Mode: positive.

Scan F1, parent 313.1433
strong (>30%): 91.0551 [C7H7+] 149.0227 [C8H5O3+] 205.0840
medium (5-30%): 98.9745 105.0254 144.9838 226.9854 239.0718 [C15H11O3+] 269.0325 271.9410 313.1473 [C19H21O4+ (precursor)]
weak (<5%): 81.0680 210.9135 210.9340 296.1829
Annotation: Tentative composition C19H21O4+. This spectrum alone may not be enough to confirm it. Confidence 0.68. Observed at 9.8 min.
Chance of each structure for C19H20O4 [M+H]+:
56% Benzyl butyl phthalate, CCCCOC(=O)c1ccccc1C(=O)OCc1ccccc1
44% something else

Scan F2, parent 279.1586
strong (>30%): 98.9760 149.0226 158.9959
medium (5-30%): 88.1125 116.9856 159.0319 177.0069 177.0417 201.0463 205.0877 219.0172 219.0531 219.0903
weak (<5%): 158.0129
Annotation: Probably not a sample metabolite as such: calcium adduct ion, CaC10H27N2O4+. Confidence 0.73. Observed at 9.9 min.

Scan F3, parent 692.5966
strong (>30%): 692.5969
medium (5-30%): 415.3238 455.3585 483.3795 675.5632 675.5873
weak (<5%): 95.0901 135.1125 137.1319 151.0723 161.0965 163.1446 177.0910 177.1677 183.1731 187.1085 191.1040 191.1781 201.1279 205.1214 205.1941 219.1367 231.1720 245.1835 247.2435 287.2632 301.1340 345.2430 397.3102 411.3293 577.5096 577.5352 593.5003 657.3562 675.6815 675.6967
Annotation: Small ions: 135.1125 C5H15N2O2+. Observed at 9.9 min.

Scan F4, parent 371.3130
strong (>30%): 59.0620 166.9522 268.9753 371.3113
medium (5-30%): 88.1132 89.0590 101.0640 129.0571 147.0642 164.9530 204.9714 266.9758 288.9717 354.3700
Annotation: Small ions: 89.0590 C4H9O2+, 88.1132 C5H14N+. Observed at 9.9 min.

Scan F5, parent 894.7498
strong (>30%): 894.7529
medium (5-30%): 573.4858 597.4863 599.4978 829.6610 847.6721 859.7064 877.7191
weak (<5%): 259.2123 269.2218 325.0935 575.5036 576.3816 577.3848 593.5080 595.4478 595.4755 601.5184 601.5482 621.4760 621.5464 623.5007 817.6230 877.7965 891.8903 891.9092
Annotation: Ion formula C57H100NO6+; adduct and structure open. Observed at 10.0 min.

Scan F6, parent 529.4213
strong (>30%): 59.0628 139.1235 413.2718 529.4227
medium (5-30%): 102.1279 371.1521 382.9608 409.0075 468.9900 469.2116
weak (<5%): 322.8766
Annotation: Small ions: 139.1235 C8H15N2+, 102.1279 C6H16N+. Observed at 10.0 min.

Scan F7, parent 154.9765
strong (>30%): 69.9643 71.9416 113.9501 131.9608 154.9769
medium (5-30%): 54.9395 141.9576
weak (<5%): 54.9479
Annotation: Likely inorganic or metal-containing ion. Confidence 0.80. Observed at 10.0 min.

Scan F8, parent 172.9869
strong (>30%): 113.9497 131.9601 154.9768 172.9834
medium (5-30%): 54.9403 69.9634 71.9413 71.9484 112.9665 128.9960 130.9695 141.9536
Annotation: Likely inorganic or metal-containing ion. Confidence 0.80. Observed at 10.0 min.

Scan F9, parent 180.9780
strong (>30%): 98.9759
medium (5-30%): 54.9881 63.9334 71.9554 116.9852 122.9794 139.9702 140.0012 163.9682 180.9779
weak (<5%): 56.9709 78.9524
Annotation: Likely inorganic or metal-containing ion. Confidence 0.80. Observed at 10.0 min.

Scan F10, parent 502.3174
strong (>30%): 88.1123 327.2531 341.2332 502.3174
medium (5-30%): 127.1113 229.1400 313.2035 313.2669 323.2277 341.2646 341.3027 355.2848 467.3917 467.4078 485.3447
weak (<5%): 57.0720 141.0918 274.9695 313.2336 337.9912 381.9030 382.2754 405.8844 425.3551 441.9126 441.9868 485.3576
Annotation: Small ions: 141.0918 C8H13O2+, 88.1123 C5H14N+. Observed at 10.1 min.

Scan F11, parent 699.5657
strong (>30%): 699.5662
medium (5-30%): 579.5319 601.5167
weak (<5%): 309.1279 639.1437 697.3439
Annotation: Ranked ion formulas (unconfirmed): C41H80O6P+ 0.33; C43H75N2O5+ 0.10. Observed at 10.2 min.

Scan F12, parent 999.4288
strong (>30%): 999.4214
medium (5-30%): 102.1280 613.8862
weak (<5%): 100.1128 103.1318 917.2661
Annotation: Small ions: 102.1280 C6H16N+, 100.1128 C6H14N+. Observed at 10.5 min.

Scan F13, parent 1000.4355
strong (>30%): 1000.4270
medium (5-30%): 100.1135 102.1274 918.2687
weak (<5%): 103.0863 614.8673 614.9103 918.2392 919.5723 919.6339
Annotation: Small ions: 103.0863 C4H11N2O+, 102.1274 C6H16N+. Observed at 10.5 min.

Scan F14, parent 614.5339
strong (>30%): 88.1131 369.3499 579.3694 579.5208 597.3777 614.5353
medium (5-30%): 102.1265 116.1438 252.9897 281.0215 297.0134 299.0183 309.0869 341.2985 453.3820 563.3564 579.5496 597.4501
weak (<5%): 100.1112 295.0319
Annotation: Small ions: 116.1438 C7H18N+, 88.1131 C5H14N+. Observed at 10.7 min.

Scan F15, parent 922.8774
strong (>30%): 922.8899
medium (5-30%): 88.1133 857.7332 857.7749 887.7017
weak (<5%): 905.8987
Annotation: Tentative composition C58H116NO6+. Observed at 10.7 min.

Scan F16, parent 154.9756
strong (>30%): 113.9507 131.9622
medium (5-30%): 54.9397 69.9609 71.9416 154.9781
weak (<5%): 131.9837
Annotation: Likely inorganic or metal-containing ion. Confidence 0.80. Observed at 11.1 min.

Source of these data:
Organism or sample type: Homo sapiens
Study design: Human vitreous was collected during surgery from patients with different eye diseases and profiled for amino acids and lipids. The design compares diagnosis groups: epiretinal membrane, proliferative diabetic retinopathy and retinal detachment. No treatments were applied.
Sample: material: vitreous body; method: positive mode; clinical group: epiretinal membrane
Dataset: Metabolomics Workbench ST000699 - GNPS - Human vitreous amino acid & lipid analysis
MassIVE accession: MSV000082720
